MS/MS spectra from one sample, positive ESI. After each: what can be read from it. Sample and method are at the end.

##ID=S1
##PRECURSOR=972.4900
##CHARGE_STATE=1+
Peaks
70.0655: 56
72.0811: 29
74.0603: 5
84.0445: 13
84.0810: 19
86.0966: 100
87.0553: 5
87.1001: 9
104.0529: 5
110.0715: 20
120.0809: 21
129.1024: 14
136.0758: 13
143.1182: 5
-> Best ion formula, uncertain: C50H67N8O12+. What was isolated is the M+1 isotope of that ion. It comes off at 3.9 min.

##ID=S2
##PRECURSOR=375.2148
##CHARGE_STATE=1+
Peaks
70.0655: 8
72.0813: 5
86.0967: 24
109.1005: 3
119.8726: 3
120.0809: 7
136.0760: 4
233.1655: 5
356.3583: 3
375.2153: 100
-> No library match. No formula scored well. By mass alone: 136.0760 C8H10NO+, 120.0809 C8H10N+, 86.0967 C5H12N+, 72.0813 C4H10N+, 70.0655 C4H8N+. It comes off at 3.9 min.

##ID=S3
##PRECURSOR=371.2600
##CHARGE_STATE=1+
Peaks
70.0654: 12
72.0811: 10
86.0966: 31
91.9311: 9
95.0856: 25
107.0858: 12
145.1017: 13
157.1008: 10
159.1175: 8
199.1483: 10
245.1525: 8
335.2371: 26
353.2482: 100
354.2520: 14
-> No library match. No formula scored well. By mass alone: 159.1175 C12H15+, 157.1008 C12H13+, 145.1017 C11H13+, 107.0858 C8H11+, 95.0856 C7H11+, 86.0966 C5H12N+, 72.0811 C4H10N+, 70.0654 C4H8N+. It comes off at 4.0 min.

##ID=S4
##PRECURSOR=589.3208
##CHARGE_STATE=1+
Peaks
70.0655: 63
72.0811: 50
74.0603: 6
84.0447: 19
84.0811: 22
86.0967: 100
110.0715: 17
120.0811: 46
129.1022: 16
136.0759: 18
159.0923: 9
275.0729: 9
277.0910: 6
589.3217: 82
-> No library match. No formula scored well. By mass alone: 159.0923 C10H11N2+, 136.0759 C8H10NO+, 129.1022 C6H13N2O+, 120.0811 C8H10N+, 110.0715 C5H8N3+, 86.0967 C5H12N+, 84.0811 C5H10N+, 84.0447 C4H6NO+, 74.0603 C3H8NO+, 72.0811 C4H10N+, 70.0655 C4H8N+. It comes off at 4.0 min.

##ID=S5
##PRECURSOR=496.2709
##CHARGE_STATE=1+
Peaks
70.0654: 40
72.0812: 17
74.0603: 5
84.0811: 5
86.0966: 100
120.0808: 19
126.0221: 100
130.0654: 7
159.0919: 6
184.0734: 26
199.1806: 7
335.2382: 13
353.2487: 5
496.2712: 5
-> Best ion formula, uncertain: C26H42NO6S+. Likely class: Steroids and steroid derivatives. This scan alone may not settle the call. It comes off at 3.9 min.
Assigned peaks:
  70.0654: C4H8N+
  72.0812: C4H10N+
  74.0603: C3H8NO+
  84.0811: C5H10N+
  86.0966: C5H12N+
  120.0808: C8H10N+
  126.0221: C2H8NO3S+
  130.0654: C9H8N+
  184.0734: C9H12O4+•
  335.2382: C24H31O+
  353.2487: C24H33O2+
  496.2712: C26H42NO6S+ (precursor)

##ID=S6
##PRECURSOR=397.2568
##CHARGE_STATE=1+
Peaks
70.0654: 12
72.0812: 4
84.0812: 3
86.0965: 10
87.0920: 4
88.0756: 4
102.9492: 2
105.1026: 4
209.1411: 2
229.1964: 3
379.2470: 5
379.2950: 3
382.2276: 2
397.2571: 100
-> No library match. No formula scored well. Precursor loses H2O to 379.2470. By mass alone: 105.1026 C4H13N2O+, 88.0756 C4H10NO+, 87.0920 C4H11N2+, 86.0965 C5H12N+, 84.0812 C5H10N+, 72.0812 C4H10N+, 70.0654 C4H8N+. It comes off at 3.9 min.

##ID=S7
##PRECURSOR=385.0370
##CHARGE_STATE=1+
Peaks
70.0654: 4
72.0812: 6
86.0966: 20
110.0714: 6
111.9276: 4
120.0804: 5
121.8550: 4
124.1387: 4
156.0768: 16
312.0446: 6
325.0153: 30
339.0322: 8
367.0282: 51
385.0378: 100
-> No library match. Ranked ion formulas (unconfirmed): C11H17N2O9S2+ (60% of fragment height). Precursor loses H2O to 367.0282, CH2O2 to 339.0322, C2H4O2 to 325.0153. By mass alone: 156.0768 C6H10N3O2+, 110.0714 C5H8N3+, 86.0966 C5H12N+, 72.0812 C4H10N+, 70.0654 C4H8N+. It comes off at 3.9 min.

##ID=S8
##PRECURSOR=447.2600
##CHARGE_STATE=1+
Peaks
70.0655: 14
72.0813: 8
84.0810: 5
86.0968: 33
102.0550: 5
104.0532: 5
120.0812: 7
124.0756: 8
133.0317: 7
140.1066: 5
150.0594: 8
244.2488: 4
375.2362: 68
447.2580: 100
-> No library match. No formula scored well. By mass alone: 124.0756 C7H10NO+, 120.0812 C8H10N+, 102.0550 C4H8NO2+, 86.0968 C5H12N+, 84.0810 C5H10N+, 72.0813 C4H10N+, 70.0655 C4H8N+. It comes off at 4.0 min.

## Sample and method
Organism: Mus musculus
Acquired on: Q Exactive
Study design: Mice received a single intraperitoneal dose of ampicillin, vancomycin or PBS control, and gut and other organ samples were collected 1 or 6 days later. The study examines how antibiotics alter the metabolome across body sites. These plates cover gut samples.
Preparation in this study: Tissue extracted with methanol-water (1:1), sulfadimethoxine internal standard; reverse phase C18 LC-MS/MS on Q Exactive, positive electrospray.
Extract: methanol-water (1:1)
Method: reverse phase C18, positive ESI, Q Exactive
Dataset: ABX 3D Mouse Plates 1-16
Repository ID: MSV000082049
